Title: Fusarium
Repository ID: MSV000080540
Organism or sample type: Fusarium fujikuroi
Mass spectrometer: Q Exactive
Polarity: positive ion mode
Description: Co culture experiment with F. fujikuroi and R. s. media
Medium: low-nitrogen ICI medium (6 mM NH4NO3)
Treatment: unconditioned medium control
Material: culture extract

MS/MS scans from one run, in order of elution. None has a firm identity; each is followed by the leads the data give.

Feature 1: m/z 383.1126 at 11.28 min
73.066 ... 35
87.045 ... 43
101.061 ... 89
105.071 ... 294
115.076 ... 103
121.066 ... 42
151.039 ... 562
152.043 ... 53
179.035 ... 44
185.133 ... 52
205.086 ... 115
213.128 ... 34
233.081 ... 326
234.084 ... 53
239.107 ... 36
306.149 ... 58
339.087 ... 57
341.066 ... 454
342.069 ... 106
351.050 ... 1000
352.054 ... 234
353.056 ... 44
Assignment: Ion formula probably C21H19O7+. Confidence 0.79.
Candidates for C21H18O7 [M+H]+, with the chance of each: mitorubrin, CC=CC1=CC2=CC(=O)C(C)(OC(=O)c3c(C)cc(O)cc3O)C(=O)C2=CO1, p=20% | none of these, p=80%
Peaks: m/z 87.045 C4H7O2+ | m/z 101.061 C5H9O2+ | m/z 105.071 C8H9+ | m/z 115.076 C6H11O2+ | m/z 121.066 C8H9O+ | m/z 151.039 C8H7O3+ | m/z 179.035 C9H7O4+ | m/z 205.086 C12H13O3+ | m/z 233.081 C13H13O4+ | m/z 339.087 C19H15O6+ (loss of C2H4O) | m/z 341.066 C18H13O7+ (loss of C3H6)

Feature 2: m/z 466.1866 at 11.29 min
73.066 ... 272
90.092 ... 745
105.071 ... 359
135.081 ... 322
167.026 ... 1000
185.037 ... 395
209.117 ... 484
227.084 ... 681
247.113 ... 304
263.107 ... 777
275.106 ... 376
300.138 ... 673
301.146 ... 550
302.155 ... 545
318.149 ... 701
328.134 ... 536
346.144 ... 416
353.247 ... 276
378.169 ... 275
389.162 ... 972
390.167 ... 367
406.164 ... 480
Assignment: Ion formula probably C26H28NO7+. Another ion of the same compound would help confirm this. Confidence 0.83.
Peaks: m/z 73.066 C4H9O+ | m/z 90.092 C4H12NO+ | m/z 105.071 C8H9+ | m/z 135.081 C9H11O+ | m/z 209.117 C12H17O3+ | m/z 247.113 C18H15O+ | m/z 263.107 C18H15O2+ | m/z 275.106 C19H15O2+ | m/z 300.138 C21H18NO+ | m/z 301.146 C21H19NO+• | m/z 302.155 C21H20NO+ | m/z 318.149 C21H20NO2+ | m/z 328.134 C22H18NO2+ | m/z 346.144 C22H20NO3+ | m/z 389.162 C21H25O7+ (loss of C5H3N)

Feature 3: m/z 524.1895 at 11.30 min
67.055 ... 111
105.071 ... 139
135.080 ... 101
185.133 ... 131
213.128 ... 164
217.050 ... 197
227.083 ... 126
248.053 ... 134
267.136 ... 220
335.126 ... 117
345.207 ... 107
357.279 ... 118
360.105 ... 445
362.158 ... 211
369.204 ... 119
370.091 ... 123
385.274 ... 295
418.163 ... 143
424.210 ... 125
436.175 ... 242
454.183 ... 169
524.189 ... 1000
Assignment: Fragments with one fitting formula: 105.071 C8H9+, 67.055 C5H7+.

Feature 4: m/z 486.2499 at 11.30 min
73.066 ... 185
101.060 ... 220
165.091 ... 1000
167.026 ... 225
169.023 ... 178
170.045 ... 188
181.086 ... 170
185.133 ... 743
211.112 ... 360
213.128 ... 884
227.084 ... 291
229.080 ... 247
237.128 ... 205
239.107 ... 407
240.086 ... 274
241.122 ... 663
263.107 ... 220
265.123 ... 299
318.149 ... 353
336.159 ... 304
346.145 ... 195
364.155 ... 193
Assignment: Fragments with one fitting formula: 101.060 C5H9O2+, 73.066 C4H9O+.

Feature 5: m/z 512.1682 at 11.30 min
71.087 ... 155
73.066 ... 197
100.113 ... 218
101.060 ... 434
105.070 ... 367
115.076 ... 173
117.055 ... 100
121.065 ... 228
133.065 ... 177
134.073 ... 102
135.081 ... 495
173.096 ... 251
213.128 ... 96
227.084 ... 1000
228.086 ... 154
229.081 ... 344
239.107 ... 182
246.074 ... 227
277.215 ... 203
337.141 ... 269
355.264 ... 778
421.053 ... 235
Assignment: Fragments with one fitting formula: 135.081 C9H11O+, 121.065 C8H9O+, 117.055 C5H9O3+, 115.076 C6H11O2+, 105.070 C8H9+, 101.060 C5H9O2+, 100.113 C6H14N+.

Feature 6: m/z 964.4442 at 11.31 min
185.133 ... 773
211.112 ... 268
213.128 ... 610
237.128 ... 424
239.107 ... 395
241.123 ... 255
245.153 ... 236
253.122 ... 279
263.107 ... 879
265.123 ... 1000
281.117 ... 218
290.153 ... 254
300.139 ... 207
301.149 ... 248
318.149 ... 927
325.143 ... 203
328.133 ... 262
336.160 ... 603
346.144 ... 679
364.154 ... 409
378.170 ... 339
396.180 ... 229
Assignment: Likely formula C25H31NO8 ([2M+NH4]+, ion C50H66N3O16+). Another ion of the same compound would help confirm this. Confidence 0.77.
Peaks: m/z 185.133 C14H17+ | m/z 211.112 C15H15O+ | m/z 213.128 C15H17O+ | m/z 237.128 C17H17O+ | m/z 239.107 C16H15O2+ | m/z 241.123 C16H17O2+ | m/z 245.153 C16H21O2+ | m/z 253.122 C17H17O2+ | m/z 263.107 C18H15O2+ | m/z 265.123 C18H17O2+ | m/z 281.117 C18H17O3+ | m/z 290.153 C20H20NO+ | m/z 300.139 C21H18NO+ | m/z 301.149 C11H25O9+ | m/z 318.149 C21H20NO2+ | m/z 328.133 C22H18NO2+ | m/z 336.160 C21H22NO3+ | m/z 346.144 C22H20NO3+ | m/z 364.154 C22H22NO4+ | m/z 378.170 C23H24NO4+ | m/z 396.180 C23H26NO5+

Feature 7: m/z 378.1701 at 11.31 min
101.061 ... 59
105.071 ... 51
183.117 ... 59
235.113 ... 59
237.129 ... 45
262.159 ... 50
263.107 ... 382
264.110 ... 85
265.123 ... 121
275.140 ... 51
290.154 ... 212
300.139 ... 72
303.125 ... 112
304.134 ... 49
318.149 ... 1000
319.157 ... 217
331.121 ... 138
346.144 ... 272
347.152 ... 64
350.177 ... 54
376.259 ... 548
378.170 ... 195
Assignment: Ion formula probably C23H24NO4+. Confidence 0.79.
Peaks: m/z 101.061 C5H9O2+ | m/z 105.071 C8H9+ | m/z 183.117 C14H15+ | m/z 235.113 C17H15O+ | m/z 237.129 C17H17O+ | m/z 262.159 C19H20N+ | m/z 263.107 C18H15O2+ | m/z 265.123 C18H17O2+ | m/z 290.154 C20H20NO+ (loss of C3H4O3) | m/z 300.139 C21H18NO+ (loss of C2H6O3) | m/z 303.125 C20H17NO2+• | m/z 304.134 C20H18NO2+ (loss of C3H6O2) | m/z 318.149 C21H20NO2+ (loss of C2H4O2) | m/z 319.157 C21H21NO2+• | m/z 331.121 C21H17NO3+• | m/z 346.144 C22H20NO3+ (loss of CH4O) | m/z 350.177 C22H24NO3+ (loss of CO) | m/z 378.170 C23H24NO4+ precursor

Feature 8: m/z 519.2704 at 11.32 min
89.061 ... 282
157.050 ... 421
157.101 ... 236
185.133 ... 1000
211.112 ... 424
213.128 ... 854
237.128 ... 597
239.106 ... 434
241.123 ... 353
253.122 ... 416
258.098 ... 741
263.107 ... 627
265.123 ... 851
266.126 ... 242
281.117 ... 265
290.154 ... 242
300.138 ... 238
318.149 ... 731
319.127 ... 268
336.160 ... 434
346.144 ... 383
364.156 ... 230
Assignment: Fragments with one fitting formula: 157.101 C12H13+, 89.061 C4H9O2+. Possible markers: 89.061 (polyethylene glycol unit).
